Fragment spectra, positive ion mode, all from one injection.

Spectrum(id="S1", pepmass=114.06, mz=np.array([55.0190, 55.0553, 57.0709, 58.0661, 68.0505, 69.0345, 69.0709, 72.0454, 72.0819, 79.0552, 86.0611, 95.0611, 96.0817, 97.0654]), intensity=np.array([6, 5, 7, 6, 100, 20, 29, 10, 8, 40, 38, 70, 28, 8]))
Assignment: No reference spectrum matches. Formula: undetermined. RT 6.7 min.

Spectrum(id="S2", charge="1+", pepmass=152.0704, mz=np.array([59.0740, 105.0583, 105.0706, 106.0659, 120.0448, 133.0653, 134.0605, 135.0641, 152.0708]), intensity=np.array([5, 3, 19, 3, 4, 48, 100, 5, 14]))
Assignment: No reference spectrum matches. Formula: undetermined. By mass alone: 105.0706 C8H9+. RT 2.6 min.

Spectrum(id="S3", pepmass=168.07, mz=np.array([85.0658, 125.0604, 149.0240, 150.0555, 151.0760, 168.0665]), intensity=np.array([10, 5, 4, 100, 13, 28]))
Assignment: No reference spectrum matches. Formula: undetermined. RT 2.7 min.

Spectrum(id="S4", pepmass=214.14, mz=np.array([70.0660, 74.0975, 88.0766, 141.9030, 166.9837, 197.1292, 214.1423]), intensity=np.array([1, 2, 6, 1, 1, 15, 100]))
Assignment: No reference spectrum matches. Formula: undetermined. By mass alone: 74.0975 C4H12N+, 70.0660 C4H8N+. RT 3.7 min.

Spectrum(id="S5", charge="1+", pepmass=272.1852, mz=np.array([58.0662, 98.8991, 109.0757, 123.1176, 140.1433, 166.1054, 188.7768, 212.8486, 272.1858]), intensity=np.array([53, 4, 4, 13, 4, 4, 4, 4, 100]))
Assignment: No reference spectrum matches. Formula: undetermined. By mass alone: 140.1433 C9H18N+, 123.1176 C9H15+, 109.0757 C6H9N2+. RT 4.3 min.

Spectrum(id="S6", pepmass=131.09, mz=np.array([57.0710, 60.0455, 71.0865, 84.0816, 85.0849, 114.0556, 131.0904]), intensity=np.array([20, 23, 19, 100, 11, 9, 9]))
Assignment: Likely formula C6H11NO2 ([M+H]+, ion C6H12NO2+). What was isolated is the M+1 isotope of that ion. Estimated probability 0.78. RT 6.4 min.

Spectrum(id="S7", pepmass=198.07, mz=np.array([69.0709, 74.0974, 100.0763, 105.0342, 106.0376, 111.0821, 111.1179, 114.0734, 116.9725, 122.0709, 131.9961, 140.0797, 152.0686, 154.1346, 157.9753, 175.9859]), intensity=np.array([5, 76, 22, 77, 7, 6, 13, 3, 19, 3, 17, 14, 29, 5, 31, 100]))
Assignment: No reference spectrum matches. Formula: undetermined. RT 7.5 min.

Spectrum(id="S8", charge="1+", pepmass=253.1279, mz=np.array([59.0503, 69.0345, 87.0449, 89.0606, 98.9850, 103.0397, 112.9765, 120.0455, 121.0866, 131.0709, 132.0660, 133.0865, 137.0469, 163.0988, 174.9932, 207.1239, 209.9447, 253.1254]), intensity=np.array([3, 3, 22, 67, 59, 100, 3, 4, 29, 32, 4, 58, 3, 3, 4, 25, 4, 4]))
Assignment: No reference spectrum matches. Formula: undetermined. By mass alone: 133.0865 C6H13O3+, 131.0709 C6H11O3+, 121.0866 C5H13O3+, 103.0397 C4H7O3+, 89.0606 C4H9O2+, 87.0449 C4H7O2+. Often a marker: 133.0865 (polyethylene glycol unit), 89.0606 (polyethylene glycol unit); isomers are possible. RT 5.2 min.

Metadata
Sample origin: Burkholderia_sp
Mass spectrometer: Q Exactive
Study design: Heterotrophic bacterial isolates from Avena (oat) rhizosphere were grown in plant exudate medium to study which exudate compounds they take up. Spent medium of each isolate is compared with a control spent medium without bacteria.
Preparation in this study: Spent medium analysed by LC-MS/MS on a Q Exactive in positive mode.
Run details: strain: URHA0054; treatment: bacterial isolate incubation in plant exudates; material: spent medium; method: Q Exactive, positive mode, LC-MS/MS
Project: Avena isolates exudates uptake
MassIVE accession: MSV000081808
